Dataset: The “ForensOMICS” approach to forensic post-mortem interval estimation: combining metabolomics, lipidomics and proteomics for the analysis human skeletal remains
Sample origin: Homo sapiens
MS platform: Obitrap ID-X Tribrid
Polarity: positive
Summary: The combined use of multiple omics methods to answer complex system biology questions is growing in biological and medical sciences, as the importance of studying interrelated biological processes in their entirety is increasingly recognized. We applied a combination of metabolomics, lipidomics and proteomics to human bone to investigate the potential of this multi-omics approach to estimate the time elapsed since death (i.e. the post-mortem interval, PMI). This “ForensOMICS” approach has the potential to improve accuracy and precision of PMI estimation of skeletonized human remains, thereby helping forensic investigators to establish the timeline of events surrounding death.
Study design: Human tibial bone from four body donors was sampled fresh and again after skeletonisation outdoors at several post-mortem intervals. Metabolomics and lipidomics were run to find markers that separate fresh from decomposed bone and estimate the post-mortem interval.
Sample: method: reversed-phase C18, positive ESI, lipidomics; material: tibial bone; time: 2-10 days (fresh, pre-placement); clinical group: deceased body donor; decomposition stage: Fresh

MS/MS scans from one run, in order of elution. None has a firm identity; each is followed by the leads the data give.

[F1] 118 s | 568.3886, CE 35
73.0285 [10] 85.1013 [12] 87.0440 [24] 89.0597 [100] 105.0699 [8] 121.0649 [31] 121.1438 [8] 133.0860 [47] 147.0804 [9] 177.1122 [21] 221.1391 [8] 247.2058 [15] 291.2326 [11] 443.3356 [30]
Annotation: Small ions: 121.0649 C8H9O+, 105.0699 C8H9+, 89.0597 C4H9O2+, 87.0440 C4H7O2+, 85.1013 C6H13+, 73.0285 C3H5O2+. Possible markers: 89.0597 (polyethylene glycol unit). Candidate ion formulas, none certain: C28H60NO6P2+, score 0.13. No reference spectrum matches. The spectrum may be mixed.

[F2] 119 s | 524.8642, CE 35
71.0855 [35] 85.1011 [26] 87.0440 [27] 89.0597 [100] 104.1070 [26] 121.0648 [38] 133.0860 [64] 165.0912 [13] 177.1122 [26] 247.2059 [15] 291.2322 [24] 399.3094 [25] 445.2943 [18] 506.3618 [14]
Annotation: Small ions: 121.0648 C8H9O+, 104.1070 C5H14NO+, 89.0597 C4H9O2+, 87.0440 C4H7O2+, 85.1011 C6H13+, 71.0855 C5H11+. Possible markers: 104.1070 (choline), 89.0597 (polyethylene glycol unit). Formula: undetermined. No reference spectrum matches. The spectrum may be mixed.

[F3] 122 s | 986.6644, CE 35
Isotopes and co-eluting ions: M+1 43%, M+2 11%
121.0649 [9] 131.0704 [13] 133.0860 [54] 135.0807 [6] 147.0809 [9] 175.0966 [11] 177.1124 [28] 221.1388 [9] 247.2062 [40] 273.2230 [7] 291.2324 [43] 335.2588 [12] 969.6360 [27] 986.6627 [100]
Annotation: Tentatively CCCCCCCCCc1ccc(OCCOCCOCCOCCOCCOCCOCCOCCOCCOCCOCCOCCOCCOCCOCCOCCOCCO)cc1 (C49H92O18, [M+NH4]+).
Assigned peaks: 121.0649 C8H9O+; 131.0704 C6H11O3+; 135.0807 C9H11O+; 147.0809 C10H11O+; 175.0966 C8H15O4+; 177.1124 C8H17O4+; 221.1388 C10H21O5+; 247.2062 C17H27O+; 291.2324 C19H31O2+; 335.2588 C21H35O3+; 969.6360 C49H93O18+; 986.6627 precursor
Ranked candidates for C49H92O18 [M+NH4]+: CCCCCCCCCc1ccc(OCCOCCOCCOCCOCCOCCOCCOCCOCCOCCOCCOCCOCCOCCOCCOCCOCCO)cc1, p=0.56; not listed, p=0.44

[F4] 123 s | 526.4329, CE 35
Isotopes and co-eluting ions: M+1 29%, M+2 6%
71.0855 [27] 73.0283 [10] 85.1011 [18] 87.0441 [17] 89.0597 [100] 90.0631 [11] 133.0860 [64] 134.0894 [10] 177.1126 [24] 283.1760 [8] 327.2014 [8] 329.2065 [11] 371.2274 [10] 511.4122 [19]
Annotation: [M+NH4]+ of C27H56O8; a weak lead is CCCCCCCCCCCCCOCCOCCOCCOCCOCCOCCOCCO or something close to it.
Assigned peaks: 71.0855 C5H11+; 73.0283 C3H5O2+; 85.1011 C6H13+; 87.0441 C4H7O2+; 283.1760 C12H27O7+; 327.2014 C14H31O8+
Ranked candidates for C27H56O8 [M+NH4]+: CCCCCCCCCCCCCOCCOCCOCCOCCOCCOCCOCCO, p=0.63; CC(C)CCCCCCCCCCOCCOCCOCCOCCOCCOCCOCCO, p=0.04; not listed, p=0.33

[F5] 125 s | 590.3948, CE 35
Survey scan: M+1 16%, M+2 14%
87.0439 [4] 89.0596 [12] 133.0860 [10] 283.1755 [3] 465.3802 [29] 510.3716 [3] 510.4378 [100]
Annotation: Losses from the precursor: SO3 to 510.4378. Small ions: 89.0596 C4H9O2+. Formula: undetermined. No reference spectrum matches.

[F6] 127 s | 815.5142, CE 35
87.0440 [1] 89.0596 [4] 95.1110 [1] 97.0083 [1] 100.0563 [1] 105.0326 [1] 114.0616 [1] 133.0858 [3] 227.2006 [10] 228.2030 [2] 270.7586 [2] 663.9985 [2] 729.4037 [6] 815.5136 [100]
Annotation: Likely formula C41H76O14 ([M+Na]+, ion C41H76NaO14+). Another ion of the same compound would help confirm this.
Assigned peaks: 87.0440 C4H7O2+; 89.0596 C4H9O2+; 227.2006 C14H27O2+; 729.4037 C35H62NaO14+; 815.5136 precursor

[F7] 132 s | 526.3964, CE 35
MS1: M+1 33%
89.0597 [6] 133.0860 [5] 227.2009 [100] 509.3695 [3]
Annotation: Likely CCCCCCCCCCCC(=O)OCCOCCOCCOCCOCCOCCOCCO or a close isomer (C26H52O9, [M+NH4]+). Likely class: Fatty Acyls.
Assigned peaks: 89.0597 C4H9O2+; 227.2009 C14H27O2+
Ranked candidates for C26H52O9 [M+NH4]+: CCCCCCCCCCCC(=O)OCCOCCOCCOCCOCCOCCOCCO, p=0.72; not listed, p=0.28

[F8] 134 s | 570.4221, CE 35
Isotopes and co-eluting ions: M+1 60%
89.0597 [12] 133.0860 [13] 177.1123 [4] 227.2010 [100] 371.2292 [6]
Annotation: Likely CCCCCCCCCCCC(=O)OCCOCCOCCOCCOCCOCCOCCOCCO or a close isomer (C28H56O10, [M+NH4]+). Likely class: Fatty Acyls.
Assigned peaks: 89.0597 C4H9O2+; 227.2010 C14H27O2+; 371.2292 C16H35O9+
Ranked candidates for C28H56O10 [M+NH4]+: CCCCCCCCCCCC(=O)OCCOCCOCCOCCOCCOCCOCCOCCO, p=0.74; not listed, p=0.26

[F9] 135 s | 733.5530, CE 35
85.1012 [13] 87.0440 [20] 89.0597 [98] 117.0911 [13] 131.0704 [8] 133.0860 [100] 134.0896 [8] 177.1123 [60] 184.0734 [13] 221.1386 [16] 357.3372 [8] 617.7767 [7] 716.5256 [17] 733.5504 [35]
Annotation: Small ions: 131.0704 C6H11O3+, 117.0911 C6H13O2+, 89.0597 C4H9O2+, 87.0440 C4H7O2+, 85.1012 C6H13+. Possible markers: 89.0597 (polyethylene glycol unit). Candidate ion formulas, none certain: C39H78N2O8P+, score 0.27. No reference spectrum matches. The spectrum may be mixed.

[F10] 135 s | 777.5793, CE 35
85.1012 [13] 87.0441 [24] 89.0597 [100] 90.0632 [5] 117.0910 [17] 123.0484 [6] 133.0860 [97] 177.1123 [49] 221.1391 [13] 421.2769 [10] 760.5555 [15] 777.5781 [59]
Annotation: Small ions: 117.0910 C6H13O2+, 89.0597 C4H9O2+, 87.0441 C4H7O2+, 85.1012 C6H13+. Possible markers: 89.0597 (polyethylene glycol unit). Formula: undetermined. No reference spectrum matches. The spectrum may be mixed.

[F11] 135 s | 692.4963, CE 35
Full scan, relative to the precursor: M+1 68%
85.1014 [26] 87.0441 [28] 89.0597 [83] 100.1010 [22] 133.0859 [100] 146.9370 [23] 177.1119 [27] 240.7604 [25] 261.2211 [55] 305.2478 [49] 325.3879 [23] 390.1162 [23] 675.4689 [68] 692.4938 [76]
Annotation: Losses from the precursor: NH3 to 675.4689. Candidate ion formulas, none certain: C36H70NO11+, score 0.88. Top candidate: [M+NH4]+ of C36H66O11. Assuming C36H70NO11+: fragments: 675.4689 C36H67O11+, 305.2478 C20H33O2+, 261.2211 C18H29O+, 177.1119 C8H17O4+, 89.0597 C4H9O2+, 87.0441 C4H7O2+, 85.1014 C6H13+. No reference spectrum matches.

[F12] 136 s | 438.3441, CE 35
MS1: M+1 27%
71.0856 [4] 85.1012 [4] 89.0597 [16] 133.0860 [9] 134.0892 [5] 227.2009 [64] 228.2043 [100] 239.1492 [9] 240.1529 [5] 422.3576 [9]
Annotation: Likely formula C22H44O7 ([M+NH4]+, ion C22H48NO7+). Much of the strong signal is not assigned to this ion.

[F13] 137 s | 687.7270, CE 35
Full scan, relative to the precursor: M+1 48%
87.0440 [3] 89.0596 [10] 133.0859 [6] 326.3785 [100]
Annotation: Small ions: 89.0596 C4H9O2+. Formula: undetermined. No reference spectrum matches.

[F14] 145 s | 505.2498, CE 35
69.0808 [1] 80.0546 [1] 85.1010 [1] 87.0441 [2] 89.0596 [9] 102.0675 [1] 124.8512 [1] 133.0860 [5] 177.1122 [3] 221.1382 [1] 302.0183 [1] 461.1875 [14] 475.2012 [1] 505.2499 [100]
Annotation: Candidate ion formulas, none certain: C20H41O14+, score 0.69. Top candidate: [M+H]+ of C20H40O14. Assuming C20H41O14+: assigned ions: 475.2012 C18H35O14+, 461.1875 C17H33O14+, 221.1382 C10H21O5+, 177.1122 C8H17O4+, 89.0596 C4H9O2+, 87.0441 C4H7O2+, 85.1010 C6H13+. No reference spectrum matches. The spectrum may be mixed.

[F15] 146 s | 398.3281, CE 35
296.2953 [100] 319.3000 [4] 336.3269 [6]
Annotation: Tentative composition C23H44NO4+.
Assigned peaks: 296.2953 C19H38NO+; 319.3000 C22H39O+; 336.3269 C22H42NO+

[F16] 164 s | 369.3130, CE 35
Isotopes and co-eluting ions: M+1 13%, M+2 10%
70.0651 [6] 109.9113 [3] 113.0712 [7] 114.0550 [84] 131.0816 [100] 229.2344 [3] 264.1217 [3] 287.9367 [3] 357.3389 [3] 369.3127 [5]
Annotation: Likely formula C21H40N2O3 ([M+H]+, ion C21H41N2O3+).
Assigned peaks: 70.0651 C4H8N+; 113.0712 C5H9N2O+; 114.0550 C5H8NO2+; 131.0816 C5H11N2O2+; 369.3127 precursor
Ranked candidates for C21H40N2O3 [M+H]+: CCCCCCCCCCCCCCCC(=O)NCCN1CCOC1=O (in silico), p=0.19; not listed, p=0.81

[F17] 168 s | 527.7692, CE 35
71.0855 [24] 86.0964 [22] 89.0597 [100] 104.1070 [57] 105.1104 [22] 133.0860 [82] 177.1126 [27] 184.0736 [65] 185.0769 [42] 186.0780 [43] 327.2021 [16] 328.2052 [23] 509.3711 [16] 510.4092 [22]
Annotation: Small ions: 104.1070 C5H14NO+, 89.0597 C4H9O2+, 86.0964 C5H12N+, 71.0855 C5H11+. Possible markers: 104.1070 (choline), 89.0597 (polyethylene glycol unit). Formula: undetermined. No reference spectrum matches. The spectrum may be mixed.

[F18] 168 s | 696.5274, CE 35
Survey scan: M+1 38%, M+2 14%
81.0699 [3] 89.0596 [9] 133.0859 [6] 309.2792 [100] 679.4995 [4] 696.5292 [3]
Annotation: [M+NH4]+ of C36H70O11; a weak lead is CCCCCCCCC=CCCCCCCCC(=O)OCCOCCOCCOCCOCCOCCOCCOCCOCCO or something close to it.
Assigned peaks: 89.0596 C4H9O2+; 309.2792 C20H37O2+; 679.4995 C36H71O11+; 696.5292 precursor
Ranked candidates for C36H70O11 [M+NH4]+: CCCCCCCCC=CCCCCCCCC(=O)OCCOCCOCCOCCOCCOCCOCCOCCOCCO, p=0.63; not listed, p=0.37

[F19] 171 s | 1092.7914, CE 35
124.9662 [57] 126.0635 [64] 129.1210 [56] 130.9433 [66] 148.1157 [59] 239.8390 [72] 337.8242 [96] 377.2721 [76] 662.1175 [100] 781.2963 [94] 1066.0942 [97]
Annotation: Tentative composition C54H116N3O14P2+. Another ion of the same compound would help confirm this. Much of the strong signal is not assigned to this ion.

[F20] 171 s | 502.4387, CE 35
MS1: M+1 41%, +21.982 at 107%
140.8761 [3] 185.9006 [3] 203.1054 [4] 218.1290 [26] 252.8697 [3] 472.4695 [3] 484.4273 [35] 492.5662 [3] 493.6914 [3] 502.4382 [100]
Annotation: Losses from the precursor: H2O to 484.4273. Candidate ion formulas, none certain: C31H56N3O2+, score 0.79. Top candidate: [M+H]+ of C31H55N3O2. Assuming C31H56N3O2+: peaks explained: 484.4273 C31H54N3O+, 218.1290 C12H16N3O+. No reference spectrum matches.

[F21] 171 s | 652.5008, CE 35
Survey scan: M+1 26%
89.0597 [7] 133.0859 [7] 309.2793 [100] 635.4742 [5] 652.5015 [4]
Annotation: [M+NH4]+ of C34H66O10; a weak lead is CCCCCCCCC=CCCCCCCCC(=O)OCCOCCOCCOCCOCCOCCOCCOCCO or something close to it.
Assigned peaks: 309.2793 C20H37O2+; 635.4742 C34H67O10+; 652.5015 precursor
Ranked candidates for C34H66O10 [M+NH4]+: CCCCCCCCC=CCCCCCCCC(=O)OCCOCCOCCOCCOCCOCCOCCOCCO, p=0.57; not listed, p=0.43

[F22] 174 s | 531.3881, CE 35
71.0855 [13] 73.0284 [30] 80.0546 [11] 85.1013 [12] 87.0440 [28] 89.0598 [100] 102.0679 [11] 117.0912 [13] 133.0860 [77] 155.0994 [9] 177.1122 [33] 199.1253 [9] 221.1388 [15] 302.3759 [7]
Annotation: Small ions: 117.0912 C6H13O2+, 89.0598 C4H9O2+, 87.0440 C4H7O2+, 85.1013 C6H13+, 73.0284 C3H5O2+, 71.0855 C5H11+. Possible markers: 89.0598 (polyethylene glycol unit). Formula: undetermined. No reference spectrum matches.

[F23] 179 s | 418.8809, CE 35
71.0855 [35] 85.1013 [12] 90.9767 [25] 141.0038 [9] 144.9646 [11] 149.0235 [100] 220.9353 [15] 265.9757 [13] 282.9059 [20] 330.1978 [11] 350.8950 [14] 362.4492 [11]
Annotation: Small ions: 85.1013 C6H13+, 71.0855 C5H11+. Formula: undetermined. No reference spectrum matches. The spectrum may be mixed.

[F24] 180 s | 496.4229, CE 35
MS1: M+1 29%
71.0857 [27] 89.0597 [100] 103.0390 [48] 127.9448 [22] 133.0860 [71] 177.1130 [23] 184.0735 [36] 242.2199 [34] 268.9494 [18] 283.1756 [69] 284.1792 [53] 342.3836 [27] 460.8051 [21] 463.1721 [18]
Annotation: Small ions: 103.0390 C4H7O3+, 89.0597 C4H9O2+, 71.0857 C5H11+. Possible markers: 89.0597 (polyethylene glycol unit). Formula: undetermined. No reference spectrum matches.

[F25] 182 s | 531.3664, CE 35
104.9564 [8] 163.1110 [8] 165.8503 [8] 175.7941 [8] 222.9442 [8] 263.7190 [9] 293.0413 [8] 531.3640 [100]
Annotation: Tentative composition C30H52NaO6+. Another ion of the same compound would help confirm this. The spectrum may be mixed.

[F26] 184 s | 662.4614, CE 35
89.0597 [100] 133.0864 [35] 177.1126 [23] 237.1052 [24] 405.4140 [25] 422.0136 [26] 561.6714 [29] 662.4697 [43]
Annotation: Small ions: 89.0597 C4H9O2+. Possible markers: 89.0597 (polyethylene glycol unit). Formula: undetermined. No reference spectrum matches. The spectrum may be mixed.

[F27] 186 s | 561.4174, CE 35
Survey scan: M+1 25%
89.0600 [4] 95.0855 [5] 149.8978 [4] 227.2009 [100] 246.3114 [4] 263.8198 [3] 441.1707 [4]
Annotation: Small ions: 95.0855 C7H11+. Candidate ion formulas, none certain: C34H57O6+, score 0.29. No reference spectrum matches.

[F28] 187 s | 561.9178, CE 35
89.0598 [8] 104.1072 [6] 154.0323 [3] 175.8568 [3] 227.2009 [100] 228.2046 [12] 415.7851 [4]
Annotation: Small ions: 104.1072 C5H14NO+, 89.0598 C4H9O2+. Formula: undetermined. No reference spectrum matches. The spectrum may be mixed.

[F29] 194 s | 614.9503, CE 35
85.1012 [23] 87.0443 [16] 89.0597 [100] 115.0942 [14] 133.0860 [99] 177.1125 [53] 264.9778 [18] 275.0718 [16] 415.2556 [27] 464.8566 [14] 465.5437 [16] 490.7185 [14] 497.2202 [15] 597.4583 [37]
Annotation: Small ions: 89.0597 C4H9O2+, 87.0443 C4H7O2+, 85.1012 C6H13+. Possible markers: 89.0597 (polyethylene glycol unit). Formula: undetermined. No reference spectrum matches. The spectrum may be mixed.
